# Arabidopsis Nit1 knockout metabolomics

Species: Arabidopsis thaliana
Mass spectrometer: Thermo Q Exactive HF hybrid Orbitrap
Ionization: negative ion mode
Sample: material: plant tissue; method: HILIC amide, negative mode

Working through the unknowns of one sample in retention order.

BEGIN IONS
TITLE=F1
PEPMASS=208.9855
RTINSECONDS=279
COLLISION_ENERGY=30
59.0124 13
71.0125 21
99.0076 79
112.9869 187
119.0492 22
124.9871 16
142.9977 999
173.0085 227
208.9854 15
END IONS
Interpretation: Tentatively Dehydroascorbic acid, O=C1OC(C(O)CO)C(=O)C1=O (C6H6O6, [M+Cl]-). Confidence 0.53.
Ranked candidates for C6H6O6 [M+Cl]-: Dehydroascorbic acid, O=C1OC(C(O)CO)C(=O)C1=O, p=0.53; not listed, p=0.47
Peak assignments: m/z 208.9854 C6H6ClO6- (precursor); m/z 173.0085 C6H5O6- loss of HCl; m/z 142.9977 C5H3O5- loss of CH3ClO; m/z 112.9869 C4HO4- loss of C2H5ClO2; m/z 99.0076 C4H3O3- loss of C2H3ClO3

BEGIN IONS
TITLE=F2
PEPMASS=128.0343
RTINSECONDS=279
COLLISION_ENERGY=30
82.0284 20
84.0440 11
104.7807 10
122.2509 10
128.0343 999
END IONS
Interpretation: Ion formula C5H6NO3-; adduct and structure open. Confidence 1.00.
Peak assignments: m/z 128.0343 C5H6NO3- (precursor); m/z 84.0440 C4H6NO- loss of CO2; m/z 82.0284 C4H4NO- loss of CH2O2

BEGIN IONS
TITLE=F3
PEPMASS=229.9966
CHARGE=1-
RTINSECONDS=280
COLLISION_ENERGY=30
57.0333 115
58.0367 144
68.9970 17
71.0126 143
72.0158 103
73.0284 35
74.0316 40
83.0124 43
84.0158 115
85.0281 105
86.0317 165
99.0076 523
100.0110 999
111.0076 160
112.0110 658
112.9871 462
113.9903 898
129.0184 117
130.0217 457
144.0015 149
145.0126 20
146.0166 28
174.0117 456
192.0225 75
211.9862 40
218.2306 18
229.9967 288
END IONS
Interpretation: Small ions: 111.0076 C5H3O3-, 99.0076 C4H3O3-, 71.0126 C3H3O2-. Formula: undetermined. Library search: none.

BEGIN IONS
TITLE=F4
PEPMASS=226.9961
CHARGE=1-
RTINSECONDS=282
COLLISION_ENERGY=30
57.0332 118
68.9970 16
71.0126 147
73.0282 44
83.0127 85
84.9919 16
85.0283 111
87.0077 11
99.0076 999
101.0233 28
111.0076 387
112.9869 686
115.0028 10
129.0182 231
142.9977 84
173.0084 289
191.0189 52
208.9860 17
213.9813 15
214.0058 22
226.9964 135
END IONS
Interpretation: Ion C6H8ClO7-, likely [M-H]- of C6H9ClO7; structure open. Confidence 0.81.
Ranked candidates: O=C1OC(C(O)CO)C2(O)OC12O as [M+Cl]-, p=0.08; 5-[(1S)-1,2-dihydroxyethyl]-4-hydroperoxyoxolane-2,3-dione, O=C1OC(C(O)CO)C(OO)C1=O as [M+Cl]-, p=0.07; 5-[(1S)-1,2-dihydroxyethyl]-3,3-dihydroxyoxolane-2,4-dione, O=C1OC(C(O)CO)C(=O)C1(O)O as [M+Cl]-, p=0.06; O=C(O)C(O)C(O)C(Cl)C(O)C(=O)O as [M-H]- (in silico), p=0.04; not listed, p=0.75
Peak assignments: m/z 226.9964 C6H8ClO7- (precursor); m/z 191.0189 C6H7O7- loss of HCl; m/z 173.0084 C6H5O6- loss of H3ClO; m/z 142.9977 C5H3O5- loss of CH5ClO2; m/z 129.0182 C5H5O4- loss of CH3ClO3; m/z 112.9869 C4HO4- loss of C2H7ClO3; m/z 111.0076 C5H3O3- loss of CH5ClO4; m/z 99.0076 C4H3O3- loss of C2H5ClO4; m/z 85.0283 C4H5O2- loss of C2H3ClO5; m/z 83.0127 C4H3O2- loss of C2H5ClO5; m/z 73.0282 C3H5O2- loss of C3H3ClO5; m/z 71.0126 C3H3O2- loss of C3H5ClO5; m/z 57.0332 C3H5O- loss of C3H3ClO6

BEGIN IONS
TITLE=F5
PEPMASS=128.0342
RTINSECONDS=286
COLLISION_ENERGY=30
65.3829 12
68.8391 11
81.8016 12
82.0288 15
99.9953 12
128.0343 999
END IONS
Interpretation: Best ion formula, uncertain: C5H6NO3-. A better scan would help confirm this.

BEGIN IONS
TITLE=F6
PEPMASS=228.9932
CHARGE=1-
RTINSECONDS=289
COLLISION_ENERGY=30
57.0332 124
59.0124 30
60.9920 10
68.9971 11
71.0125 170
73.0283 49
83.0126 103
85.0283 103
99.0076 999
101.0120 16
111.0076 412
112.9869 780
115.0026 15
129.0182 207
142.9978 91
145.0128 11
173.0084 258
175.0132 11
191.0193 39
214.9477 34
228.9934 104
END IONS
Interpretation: Ion C6H8ClO7-, likely [M-H]- of C6H9ClO7; structure open. The selected precursor is its M+2 isotope peak. Confidence 0.72.

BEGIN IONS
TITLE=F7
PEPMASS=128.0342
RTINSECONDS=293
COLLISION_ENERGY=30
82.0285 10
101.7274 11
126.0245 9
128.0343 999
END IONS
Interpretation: Ion formula C5H6NO3-; adduct and structure open. A better scan would help confirm this.

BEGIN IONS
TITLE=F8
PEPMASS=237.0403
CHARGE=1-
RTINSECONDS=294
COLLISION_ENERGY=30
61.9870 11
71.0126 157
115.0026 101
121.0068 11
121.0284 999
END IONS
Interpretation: Tentatively 2-(benzoyloxy)butanedioic acid, O=C(O)CC(OC(=O)c1ccccc1)C(=O)O (C11H10O6, [M-H]-). Confidence 0.70.
Ranked candidates for C11H10O6 [M-H]-: 2-(benzoyloxy)butanedioic acid, O=C(O)CC(OC(=O)c1ccccc1)C(=O)O, p=0.70; not listed, p=0.30
Peak assignments: m/z 121.0284 C7H5O2- loss of C4H4O4; m/z 115.0026 C4H3O4- loss of C7H6O2; m/z 71.0126 C3H3O2- loss of C8H6O4
